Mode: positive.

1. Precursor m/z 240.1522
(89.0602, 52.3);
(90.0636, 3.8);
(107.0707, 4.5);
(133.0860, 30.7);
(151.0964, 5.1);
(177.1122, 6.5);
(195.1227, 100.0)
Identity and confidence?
[M+H]+ of C10H22O6; best candidate, uncertain: pentaethylene glycol, OCCOCCOCCOCCOCCO. The selected precursor is its M+1 isotope peak. RT 1.8 min.

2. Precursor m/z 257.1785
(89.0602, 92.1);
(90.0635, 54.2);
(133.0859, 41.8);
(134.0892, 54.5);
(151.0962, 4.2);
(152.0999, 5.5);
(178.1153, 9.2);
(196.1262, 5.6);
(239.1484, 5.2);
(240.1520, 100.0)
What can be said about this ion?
Tentative composition C10H26NO6+. The selected precursor is its M+1 isotope peak. RT 2.1 min.

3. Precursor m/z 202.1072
(79.0549, 4.8) [C6H7+];
(85.0290, 8.5) [C4H5O2+];
(93.0704, 3.4);
(107.0498, 12.1) [C7H7O+ (C2H9NO3 lost)];
(116.9748, 3.4);
(121.0650, 36.7) [C8H9O+ (CH7NO3 lost)];
(124.0842, 3.5);
(125.0599, 8.2) [C7H9O2+ (C2H7NO2 lost)];
(132.9695, 5.3);
(139.0753, 14.6) [C8H11O2+ (CH5NO2 lost)];
(149.0597, 67.5) [C9H9O2+ (2 H2O + NH3 lost)];
(160.9644, 4.4);
(167.0700, 19.6) [C9H11O3+ (H2O + NH3 lost)];
(184.0966, 3.5);
(185.0807, 100.0) [C9H13O4+ (NH3 lost)];
(202.1081, 11.3) [C9H16NO4+ (precursor)]
Identity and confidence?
Ion C9H16NO4+, likely [M+NH4]+ of C9H12O4; structure open. RT 2.2 min.
Chance of each structure for C9H12O4 [M+NH4]+: O=C1CCC(CC2CCC(=O)O2)O1 (in silico): 0.16; 2-methylidene-4-(5-oxooxolan-2-yl)butanoic acid, C=C(CCC1CCC(=O)O1)C(=O)O: 0.03; not listed: 0.81

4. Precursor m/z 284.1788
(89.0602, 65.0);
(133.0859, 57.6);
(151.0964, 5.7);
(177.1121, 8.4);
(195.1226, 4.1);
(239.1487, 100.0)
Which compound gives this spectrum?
No formula scored well. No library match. RT 2.4 min.

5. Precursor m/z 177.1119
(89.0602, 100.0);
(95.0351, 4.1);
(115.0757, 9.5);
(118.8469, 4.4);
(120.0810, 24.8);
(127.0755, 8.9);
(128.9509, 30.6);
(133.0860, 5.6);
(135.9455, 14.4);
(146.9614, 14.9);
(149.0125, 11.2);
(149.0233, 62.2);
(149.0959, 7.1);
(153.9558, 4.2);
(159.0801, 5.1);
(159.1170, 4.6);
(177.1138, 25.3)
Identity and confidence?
The ion at 89.0602 would be the monomer if this is a proton-bound dimer. By mass alone: 133.0860 C6H13O3+, 120.0810 C8H10N+, 115.0757 C6H11O2+, 89.0602 C4H9O2+. Commonly read as 120.0810 (phenylalanine immonium), 89.0602 (polyethylene glycol unit), though other structures fit. No formula scored well. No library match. RT 2.4 min.

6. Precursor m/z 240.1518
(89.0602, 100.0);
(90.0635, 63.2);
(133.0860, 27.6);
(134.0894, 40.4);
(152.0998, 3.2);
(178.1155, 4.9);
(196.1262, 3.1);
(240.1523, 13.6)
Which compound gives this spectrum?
Likely pentaethylene glycol, OCCOCCOCCOCCOCCO (C10H22O6, [M+H]+). Class: Organooxygen compounds. The selected precursor is its M+1 isotope peak. RT 2.4 min.

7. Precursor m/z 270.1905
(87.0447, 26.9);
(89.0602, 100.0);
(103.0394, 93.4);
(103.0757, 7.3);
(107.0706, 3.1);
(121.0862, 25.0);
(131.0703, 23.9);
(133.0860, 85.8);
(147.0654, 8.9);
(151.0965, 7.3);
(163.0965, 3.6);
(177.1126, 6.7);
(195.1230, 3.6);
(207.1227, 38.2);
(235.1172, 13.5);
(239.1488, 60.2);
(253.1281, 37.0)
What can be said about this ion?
Neutral losses: CH5N to 239.1488. No formula scored well. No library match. RT 2.5 min.

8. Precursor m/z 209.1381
(84.9602, 3.3);
(89.0602, 62.1) [C4H9O2+];
(103.0758, 100.0) [C5H11O2+ (*CCOCCOC)];
(133.0861, 19.3) [C6H13O3+ (C3H8O2 lost)];
(147.1015, 6.8) [C7H15O3+ (*CCOCCOCCOC)];
(209.1383, 5.5) [C9H21O5+ (precursor)]
Best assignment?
Likely COCCOCCOCCOCCO (C9H20O5, [M+H]+). Class: Organooxygen compounds. RT 2.7 min.
Chance of each structure for C9H20O5 [M+H]+: COCCOCCOCCOCCO: 0.82; not listed: 0.18

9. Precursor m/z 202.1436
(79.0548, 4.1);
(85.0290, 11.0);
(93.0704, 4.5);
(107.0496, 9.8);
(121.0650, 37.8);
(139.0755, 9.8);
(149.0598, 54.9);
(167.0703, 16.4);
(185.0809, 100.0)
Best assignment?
Tentative composition C10H20NO3+. Much of the strong signal is not assigned to this ion. RT 2.7 min.

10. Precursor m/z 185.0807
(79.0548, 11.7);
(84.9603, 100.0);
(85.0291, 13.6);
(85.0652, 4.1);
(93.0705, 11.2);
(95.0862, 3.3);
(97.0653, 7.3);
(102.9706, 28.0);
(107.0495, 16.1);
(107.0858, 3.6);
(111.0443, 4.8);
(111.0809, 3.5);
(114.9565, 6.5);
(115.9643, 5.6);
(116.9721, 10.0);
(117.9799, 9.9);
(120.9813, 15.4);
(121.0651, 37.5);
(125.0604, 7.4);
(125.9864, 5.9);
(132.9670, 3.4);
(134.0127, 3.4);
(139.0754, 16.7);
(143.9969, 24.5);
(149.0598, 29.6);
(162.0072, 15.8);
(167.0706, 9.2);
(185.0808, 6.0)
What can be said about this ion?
Composition C9H13O4+; not identified further. Much of the strong signal is not assigned to this ion. RT 2.7 min.

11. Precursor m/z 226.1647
(89.0603, 49.3) [C4H9O2+];
(103.0758, 100.0) [C5H11O2+ (*CCOCCOC)];
(121.0863, 3.6);
(133.0859, 28.3) [C6H13O3+ (C3H11NO2 lost)];
(147.1017, 11.7) [C7H15O3+ (*CCOCCOCCOC)];
(152.0685, 3.1);
(165.1120, 4.4) [C7H17O4+ (C2H7NO lost)];
(209.1384, 54.5) [C9H21O5+ (NH3 lost)]
What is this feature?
Likely COCCOCCOCCOCCO (C9H20O5, [M+NH4]+). Class: Organooxygen compounds. RT 2.7 min.
Chance of each structure for C9H20O5 [M+NH4]+: COCCOCCOCCOCCO: 0.81; not listed: 0.19

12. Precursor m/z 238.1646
(89.0602, 79.0) [C4H9O2+];
(133.0860, 100.0) [C6H13O3+];
(221.1382, 46.8) [C10H21O5+ (NH3 lost)];
(238.1644, 7.9) [C10H24NO5+ (precursor)]
Which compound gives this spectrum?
Likely 15-Crown-5, C1COCCOCCOCCOCCO1 (C10H20O5, [M+NH4]+). Class: Organooxygen compounds. RT 3.1 min.
Chance of each structure for C10H20O5 [M+NH4]+: 15-Crown-5, C1COCCOCCOCCOCCO1: 0.72; not listed: 0.28

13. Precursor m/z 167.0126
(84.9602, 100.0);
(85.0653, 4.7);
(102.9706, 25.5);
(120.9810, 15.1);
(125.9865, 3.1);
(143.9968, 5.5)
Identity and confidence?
Reads as inorganic or metal-containing ion. RT 3.2 min.

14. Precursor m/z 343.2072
(88.0399, 35.3) [C3H6NO2+];
(89.0602, 76.5) [C4H9O2+];
(133.0860, 58.7) [C6H13O3+];
(177.1114, 14.3);
(195.1225, 3.1);
(283.1752, 100.0) [C12H27O7+ (CH4N2O lost)];
(283.2072, 4.4)
Identity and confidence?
[M+NH4]+ of C13H27NO8; best candidate, uncertain: NC(=O)OCCOCCOCCOCCOCCOCCO. Class: Carboxylic acids and derivatives. RT 3.2 min.
Chance of each structure for C13H27NO8 [M+NH4]+: NC(=O)OCCOCCOCCOCCOCCOCCO: 0.62; not listed: 0.38

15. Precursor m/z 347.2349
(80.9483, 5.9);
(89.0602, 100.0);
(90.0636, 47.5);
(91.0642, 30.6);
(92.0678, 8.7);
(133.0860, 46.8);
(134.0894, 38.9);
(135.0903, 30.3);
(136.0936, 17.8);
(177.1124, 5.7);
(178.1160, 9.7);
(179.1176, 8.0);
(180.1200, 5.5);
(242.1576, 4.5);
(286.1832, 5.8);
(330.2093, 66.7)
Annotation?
Neutral losses: NH3 to 330.2093. By mass alone: 133.0860 C6H13O3+, 89.0602 C4H9O2+. Commonly read as 133.0860 (polyethylene glycol unit), 89.0602 (polyethylene glycol unit), though other structures fit. No formula scored well. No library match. RT 3.3 min.

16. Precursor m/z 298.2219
(87.0446, 33.7) [C4H7O2+];
(89.0603, 71.8) [C4H9O2+];
(103.0395, 5.8) [C4H7O3+];
(103.0758, 41.6) [C5H11O2+];
(107.0708, 5.0) [C4H11O3+];
(117.0548, 14.7) [C5H9O3+];
(131.0338, 3.3);
(131.0705, 6.7) [C6H11O3+];
(133.0861, 51.7) [C6H13O3+];
(147.1012, 11.9) [C7H15O3+];
(151.0968, 6.3) [C6H15O4+];
(177.1129, 9.7);
(195.1227, 100.0) [C8H19O5+];
(219.1237, 4.0);
(253.1644, 63.5) [C11H25O6+ (C2H7N lost)];
(298.2235, 15.2) [C13H32NO6+ (precursor)]
Identity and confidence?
Tentative composition C13H32NO6+. RT 3.3 min.

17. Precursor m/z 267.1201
(89.0603, 16.1) [C4H9O2+];
(99.0443, 2.8);
(103.0393, 2.6);
(117.0549, 70.7) [C5H9O3+];
(123.0417, 5.6) [C5H8NaO2+];
(131.0705, 2.7);
(133.0861, 8.7) [C6H13O3+];
(161.0949, 3.9) [C9H14NaO+];
(179.1041, 13.3) [C9H16NaO2+ (C3H4O3 lost)];
(191.0685, 2.4);
(203.1045, 3.1) [C11H16NaO2+ (CH2O2 + H2O lost)];
(209.0784, 47.5) [C9H14NaO4+ (C3H6O lost)];
(221.0099, 2.6);
(221.1152, 3.0) [C11H18NaO3+ (CH2O2 lost)];
(239.0194, 6.0);
(249.1096, 5.2) [C12H18NaO4+ (H2O lost)];
(267.1199, 100.0) [C12H20NaO5+ (precursor)]
Best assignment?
Ion C12H20NaO5+, likely [M+Na]+ of C12H20O5; structure open. This scan alone may not settle the call. RT 3.4 min.

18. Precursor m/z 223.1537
(89.0602, 100.0) [C4H9O2+];
(103.0759, 3.6);
(117.0912, 71.6) [C6H13O2+];
(133.0860, 25.3) [C6H13O3+ (C4H10O2 lost)];
(149.0234, 22.7);
(163.1117, 3.9);
(177.0550, 3.2);
(177.1116, 4.3);
(205.0838, 4.3);
(223.1546, 8.6) [C10H23O5+ (precursor)]
Annotation?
[M+H]+ of C10H22O5; best candidate, uncertain: 3,6,9,12-Tetraoxatetradecan-1-ol, CCOCCOCCOCCOCCO. Class: Organooxygen compounds. RT 3.4 min.
Chance of each structure for C10H22O5 [M+H]+: 3,6,9,12-Tetraoxatetradecan-1-ol, CCOCCOCCOCCOCCO: 0.56; not listed: 0.44

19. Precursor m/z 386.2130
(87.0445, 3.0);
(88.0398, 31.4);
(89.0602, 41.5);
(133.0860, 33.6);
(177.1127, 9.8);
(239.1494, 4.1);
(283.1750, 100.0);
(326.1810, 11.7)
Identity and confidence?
By mass alone: 133.0860 C6H13O3+, 89.0602 C4H9O2+, 88.0398 C3H6NO2+. Commonly read as 133.0860 (polyethylene glycol unit), 89.0602 (polyethylene glycol unit), though other structures fit. No formula scored well. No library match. RT 3.5 min.

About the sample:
MS platform: Q Exactive
Run type: blank
Data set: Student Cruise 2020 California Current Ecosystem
Tags: DOM, Ocean, CCE
